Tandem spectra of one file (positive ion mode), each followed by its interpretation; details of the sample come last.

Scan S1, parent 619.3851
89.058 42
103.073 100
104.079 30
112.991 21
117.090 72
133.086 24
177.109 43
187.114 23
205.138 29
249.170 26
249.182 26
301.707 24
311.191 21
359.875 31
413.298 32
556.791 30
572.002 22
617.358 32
By mass alone: 89.058 C4H9O2+. Often a marker: 89.058 (polyethylene glycol unit); isomers are possible. No formula scored well. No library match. It comes off at 315 s.

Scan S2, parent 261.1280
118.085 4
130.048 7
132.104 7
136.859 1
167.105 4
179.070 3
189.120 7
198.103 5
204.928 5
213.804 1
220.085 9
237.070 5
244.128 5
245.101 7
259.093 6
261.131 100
Tentative composition C10H22NaO6+. Another ion of the same compound would help confirm this. It comes off at 76 s.

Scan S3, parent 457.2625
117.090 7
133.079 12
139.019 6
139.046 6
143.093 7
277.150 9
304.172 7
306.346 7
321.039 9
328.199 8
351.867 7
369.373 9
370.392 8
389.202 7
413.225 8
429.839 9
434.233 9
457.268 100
Precursor loses C5H8 to 389.202. No formula scored well. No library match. It comes off at 307 s.

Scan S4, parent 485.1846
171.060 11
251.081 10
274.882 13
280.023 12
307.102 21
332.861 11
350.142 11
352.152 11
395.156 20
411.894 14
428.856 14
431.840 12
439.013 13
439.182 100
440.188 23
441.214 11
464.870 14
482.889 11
Precursor loses CH2O2 to 439.182. No formula scored well. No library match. It comes off at 143 s.

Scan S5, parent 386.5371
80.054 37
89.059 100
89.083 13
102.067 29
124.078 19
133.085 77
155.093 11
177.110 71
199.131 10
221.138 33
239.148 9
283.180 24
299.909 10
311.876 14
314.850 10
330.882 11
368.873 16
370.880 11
By mass alone: 89.059 C4H9O2+. Often a marker: 89.059 (polyethylene glycol unit); isomers are possible. No formula scored well. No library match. It comes off at 214 s.

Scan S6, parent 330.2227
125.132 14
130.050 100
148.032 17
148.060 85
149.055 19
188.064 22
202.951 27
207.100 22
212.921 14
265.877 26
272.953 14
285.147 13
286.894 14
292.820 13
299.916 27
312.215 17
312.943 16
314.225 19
Precursor loses H2O to 312.215. By mass alone: 125.132 C9H17+. No formula scored well. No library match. It comes off at 313 s.

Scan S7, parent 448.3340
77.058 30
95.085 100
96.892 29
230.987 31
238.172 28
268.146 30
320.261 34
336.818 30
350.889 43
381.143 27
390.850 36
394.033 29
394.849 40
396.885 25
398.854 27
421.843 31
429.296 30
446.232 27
By mass alone: 77.058 C3H9O2+. No formula scored well. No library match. It comes off at 316 s.

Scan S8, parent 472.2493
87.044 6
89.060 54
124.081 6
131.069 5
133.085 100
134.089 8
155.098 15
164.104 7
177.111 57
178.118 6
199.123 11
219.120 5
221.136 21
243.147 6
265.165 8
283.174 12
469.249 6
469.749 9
By mass alone: 89.060 C4H9O2+, 87.044 C4H7O2+. Often a marker: 89.060 (polyethylene glycol unit); isomers are possible. No formula scored well. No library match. It comes off at 202 s.

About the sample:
Species: Homo sapiens
Mass spectrometer: maXis
Preparation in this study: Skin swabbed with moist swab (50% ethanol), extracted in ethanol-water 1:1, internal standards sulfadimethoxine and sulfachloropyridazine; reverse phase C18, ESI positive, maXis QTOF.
Sample metadata: method: C18 reverse phase, ESI positive, maXis; clinical group: healthy; material: facial skin swab; extract: ethanol-water 1:1
Data set: Shiseido skin samples
Keywords: skin, beauty products
